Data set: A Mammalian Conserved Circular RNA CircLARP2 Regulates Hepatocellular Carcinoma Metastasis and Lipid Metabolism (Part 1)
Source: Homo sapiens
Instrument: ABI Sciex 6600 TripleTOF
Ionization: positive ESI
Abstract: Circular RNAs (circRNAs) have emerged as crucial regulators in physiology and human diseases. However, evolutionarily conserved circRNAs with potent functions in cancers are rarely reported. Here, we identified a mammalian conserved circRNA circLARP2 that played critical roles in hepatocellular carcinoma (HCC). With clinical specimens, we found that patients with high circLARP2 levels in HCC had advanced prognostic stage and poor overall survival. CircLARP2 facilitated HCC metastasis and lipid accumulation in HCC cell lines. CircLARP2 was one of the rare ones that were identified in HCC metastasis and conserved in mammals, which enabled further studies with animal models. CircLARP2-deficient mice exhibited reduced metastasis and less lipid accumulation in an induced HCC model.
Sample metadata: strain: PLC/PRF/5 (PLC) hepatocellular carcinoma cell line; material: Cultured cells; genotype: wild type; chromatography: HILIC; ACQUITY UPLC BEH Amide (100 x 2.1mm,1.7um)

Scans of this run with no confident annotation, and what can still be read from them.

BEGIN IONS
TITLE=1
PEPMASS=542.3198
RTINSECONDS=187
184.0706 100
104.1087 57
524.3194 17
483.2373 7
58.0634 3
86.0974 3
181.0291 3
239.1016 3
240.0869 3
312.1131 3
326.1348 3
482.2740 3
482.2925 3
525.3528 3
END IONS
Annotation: Tentative composition C28H49NO7P+. This scan alone may not settle the call.

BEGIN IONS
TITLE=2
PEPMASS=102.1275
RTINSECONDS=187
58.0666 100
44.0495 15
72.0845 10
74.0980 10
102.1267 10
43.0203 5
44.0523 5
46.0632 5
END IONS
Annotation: Ion formula C6H16N+; adduct and structure open. This scan alone may not settle the call.

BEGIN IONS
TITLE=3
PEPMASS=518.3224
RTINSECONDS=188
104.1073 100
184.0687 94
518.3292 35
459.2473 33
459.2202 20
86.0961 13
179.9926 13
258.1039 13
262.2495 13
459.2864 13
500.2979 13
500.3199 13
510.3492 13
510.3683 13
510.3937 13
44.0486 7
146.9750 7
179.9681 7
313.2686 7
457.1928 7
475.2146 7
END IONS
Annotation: Ion formula C24H50NNaO7P+; adduct and structure open. Another ion of the same compound would help confirm this.

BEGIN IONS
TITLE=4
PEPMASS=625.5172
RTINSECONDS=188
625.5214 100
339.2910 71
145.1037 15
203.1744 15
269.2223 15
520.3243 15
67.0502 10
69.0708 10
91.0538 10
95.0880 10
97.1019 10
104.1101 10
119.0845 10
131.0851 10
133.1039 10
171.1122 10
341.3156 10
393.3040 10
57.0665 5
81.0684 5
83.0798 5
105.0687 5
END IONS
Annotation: Tentative composition C41H69O4+.

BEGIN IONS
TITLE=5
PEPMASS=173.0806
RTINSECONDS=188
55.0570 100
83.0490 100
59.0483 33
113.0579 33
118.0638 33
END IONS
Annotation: Ion formula C8H13O4+; adduct and structure open.

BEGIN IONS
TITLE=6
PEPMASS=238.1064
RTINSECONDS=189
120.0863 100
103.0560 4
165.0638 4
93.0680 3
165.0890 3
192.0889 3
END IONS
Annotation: Ion formula C12H16NO4+; adduct and structure open. This scan alone may not settle the call. Some main peaks are unassigned, so the spectrum may be mixed.

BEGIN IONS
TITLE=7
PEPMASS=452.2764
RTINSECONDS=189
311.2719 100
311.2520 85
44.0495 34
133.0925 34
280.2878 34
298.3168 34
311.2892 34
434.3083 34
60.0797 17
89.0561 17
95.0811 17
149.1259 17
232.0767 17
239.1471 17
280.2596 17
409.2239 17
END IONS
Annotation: Ion formula C21H43NO7P+; adduct and structure open. This scan alone may not settle the call.

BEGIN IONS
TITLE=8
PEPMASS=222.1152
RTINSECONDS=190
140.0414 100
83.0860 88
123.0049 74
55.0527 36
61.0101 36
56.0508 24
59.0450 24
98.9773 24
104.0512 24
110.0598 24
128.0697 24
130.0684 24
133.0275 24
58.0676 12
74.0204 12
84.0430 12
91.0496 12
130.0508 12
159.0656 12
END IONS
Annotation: Tentative composition C9H20NO3S+.

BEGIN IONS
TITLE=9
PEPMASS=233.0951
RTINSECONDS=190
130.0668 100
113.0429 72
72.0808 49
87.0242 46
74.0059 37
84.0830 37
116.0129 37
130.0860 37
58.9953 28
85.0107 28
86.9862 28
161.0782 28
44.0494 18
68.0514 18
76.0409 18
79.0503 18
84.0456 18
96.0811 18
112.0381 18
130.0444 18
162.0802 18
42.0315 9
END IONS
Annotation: Ion C9H17N2O3S+, likely [M+H]+ of C9H16N2O3S; structure open. Likely class: Carboxylic acids and derivatives.
Fragment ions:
- m/z 44.0494 C2H6N+
- m/z 58.9953 C2H3S+
- m/z 72.0808 C4H10N+
- m/z 74.0059 C2H4NS+
- m/z 84.0456 C4H6NO+
- m/z 85.0107 C4H5S+
- m/z 96.0811 C6H10N+
- m/z 112.0381 C5H6NO2+
- m/z 113.0429 C6H9S+
- m/z 130.0860 C6H12NO2+
Possible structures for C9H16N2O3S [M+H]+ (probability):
- CCCC1NC(C(=O)NCC(=O)O)CS1 (in silico) 0.11
- CC(C)C1NC(C(=O)NCC(=O)O)CS1 (in silico) 0.04
- none of these 0.85

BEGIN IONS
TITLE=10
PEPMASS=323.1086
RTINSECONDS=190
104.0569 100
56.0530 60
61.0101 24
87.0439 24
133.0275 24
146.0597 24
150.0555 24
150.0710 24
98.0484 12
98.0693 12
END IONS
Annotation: Likely CSCCC(NC(=O)C(CCSC)NC(C)=O)C(=O)O or a close isomer (C12H22N2O4S2, [M+H]+).
Fragment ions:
- m/z 61.0101 C2H5S+
- m/z 87.0439 C4H7O2+
- m/z 133.0275 C8H5O2+
- m/z 146.0597 C9H8NO+
- m/z 150.0555 C8H8NO2+
Possible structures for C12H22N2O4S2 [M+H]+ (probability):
- CSCCC(NC(=O)C(CCSC)NC(C)=O)C(=O)O 0.74
- none of these 0.26

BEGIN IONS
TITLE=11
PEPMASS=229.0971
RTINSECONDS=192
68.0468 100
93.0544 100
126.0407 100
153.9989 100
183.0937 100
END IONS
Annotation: Tentative composition C13H13N2O2+. Another ion of the same compound would help confirm this. Some main peaks are unassigned, so the spectrum may be mixed.

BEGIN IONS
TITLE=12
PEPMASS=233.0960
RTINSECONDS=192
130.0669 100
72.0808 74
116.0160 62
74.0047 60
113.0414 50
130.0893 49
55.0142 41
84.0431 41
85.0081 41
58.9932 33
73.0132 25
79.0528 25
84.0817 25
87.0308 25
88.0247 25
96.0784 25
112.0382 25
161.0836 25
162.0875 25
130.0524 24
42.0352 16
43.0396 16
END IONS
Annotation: Ion C9H17N2O3S+, likely [M+H]+ of C9H16N2O3S; structure open.

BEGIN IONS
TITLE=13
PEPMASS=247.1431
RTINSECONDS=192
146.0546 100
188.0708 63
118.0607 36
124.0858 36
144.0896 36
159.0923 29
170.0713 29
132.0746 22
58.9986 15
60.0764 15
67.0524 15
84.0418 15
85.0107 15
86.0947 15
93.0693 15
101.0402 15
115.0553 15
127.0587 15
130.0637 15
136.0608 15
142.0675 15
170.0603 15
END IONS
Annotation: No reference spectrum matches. No confident formula. Mass differences fit C3H9N to 188.0708. By mass alone: 115.0553 C9H7+. The spectrum may be mixed.

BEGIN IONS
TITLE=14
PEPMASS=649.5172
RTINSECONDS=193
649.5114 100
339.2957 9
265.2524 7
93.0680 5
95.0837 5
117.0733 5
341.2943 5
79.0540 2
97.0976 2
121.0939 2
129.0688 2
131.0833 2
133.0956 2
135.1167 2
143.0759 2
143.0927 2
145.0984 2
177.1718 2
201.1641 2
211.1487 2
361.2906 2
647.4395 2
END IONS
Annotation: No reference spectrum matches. No confident formula. By mass alone: 135.1167 C10H15+, 133.0956 C5H13N2O2+, 79.0540 C6H7+.

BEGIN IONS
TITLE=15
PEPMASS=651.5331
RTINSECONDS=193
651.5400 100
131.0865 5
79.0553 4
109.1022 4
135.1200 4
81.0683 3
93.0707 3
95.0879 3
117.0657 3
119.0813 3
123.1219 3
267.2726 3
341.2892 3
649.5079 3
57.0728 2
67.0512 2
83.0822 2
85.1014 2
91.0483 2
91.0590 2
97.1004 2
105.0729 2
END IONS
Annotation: Tentative composition C43H71O4+.

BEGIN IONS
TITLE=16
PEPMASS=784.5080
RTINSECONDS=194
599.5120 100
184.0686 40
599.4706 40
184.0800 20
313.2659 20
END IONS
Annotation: Probably PS 36:4, C42H74NO10P, as [M+H]+. The spectrum may be mixed.
Fragment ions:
- m/z 184.0800 C5H14NO6+

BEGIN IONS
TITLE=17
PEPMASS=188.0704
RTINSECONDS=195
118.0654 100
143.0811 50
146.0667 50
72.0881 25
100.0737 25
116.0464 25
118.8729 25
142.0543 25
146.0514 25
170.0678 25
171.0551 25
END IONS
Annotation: Tentative composition C11H10NO2+. May be an in-source fragment. Some main peaks are unassigned, so the spectrum may be mixed.

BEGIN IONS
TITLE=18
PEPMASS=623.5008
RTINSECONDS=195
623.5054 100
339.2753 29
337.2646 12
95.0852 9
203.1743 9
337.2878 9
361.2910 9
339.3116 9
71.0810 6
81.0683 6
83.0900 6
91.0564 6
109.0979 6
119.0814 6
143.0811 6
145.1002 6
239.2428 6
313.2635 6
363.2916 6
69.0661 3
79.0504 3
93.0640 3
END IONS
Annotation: Tentative composition C41H67O4+. This scan alone may not settle the call.

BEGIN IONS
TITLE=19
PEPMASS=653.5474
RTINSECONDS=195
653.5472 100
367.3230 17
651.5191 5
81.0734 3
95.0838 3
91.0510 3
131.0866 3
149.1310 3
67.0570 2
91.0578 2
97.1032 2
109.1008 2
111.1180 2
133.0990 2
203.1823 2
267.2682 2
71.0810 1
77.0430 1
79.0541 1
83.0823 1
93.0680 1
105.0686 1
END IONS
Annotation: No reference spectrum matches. No confident formula. By mass alone: 131.0866 C10H11+, 111.1180 C8H15+, 109.1008 C8H13+, 79.0541 C6H7+.

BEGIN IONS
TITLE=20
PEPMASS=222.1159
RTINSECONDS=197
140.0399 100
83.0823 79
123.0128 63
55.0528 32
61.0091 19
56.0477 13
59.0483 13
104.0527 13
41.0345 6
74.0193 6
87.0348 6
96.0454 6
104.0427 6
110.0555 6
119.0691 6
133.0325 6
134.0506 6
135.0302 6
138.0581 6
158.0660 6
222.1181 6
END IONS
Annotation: Tentative composition C9H20NO3S+. This scan alone may not settle the call. Some main peaks are unassigned, so the spectrum may be mixed.

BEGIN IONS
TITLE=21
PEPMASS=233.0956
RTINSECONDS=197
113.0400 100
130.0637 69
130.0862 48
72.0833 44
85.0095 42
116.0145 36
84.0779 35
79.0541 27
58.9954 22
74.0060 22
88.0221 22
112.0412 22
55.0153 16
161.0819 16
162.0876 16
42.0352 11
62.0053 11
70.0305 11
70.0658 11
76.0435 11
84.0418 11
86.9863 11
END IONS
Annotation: Ion C9H17N2O3S+, likely [M+H]+ of C9H16N2O3S; structure open.

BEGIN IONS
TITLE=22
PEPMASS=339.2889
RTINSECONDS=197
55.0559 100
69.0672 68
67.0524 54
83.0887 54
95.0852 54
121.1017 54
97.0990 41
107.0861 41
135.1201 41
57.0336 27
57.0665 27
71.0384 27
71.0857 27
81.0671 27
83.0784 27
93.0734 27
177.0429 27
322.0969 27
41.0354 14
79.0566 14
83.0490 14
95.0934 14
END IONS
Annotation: Ion formula C21H39O3+; adduct and structure open. May be an in-source fragment. Some main peaks are unassigned, so the spectrum may be mixed.
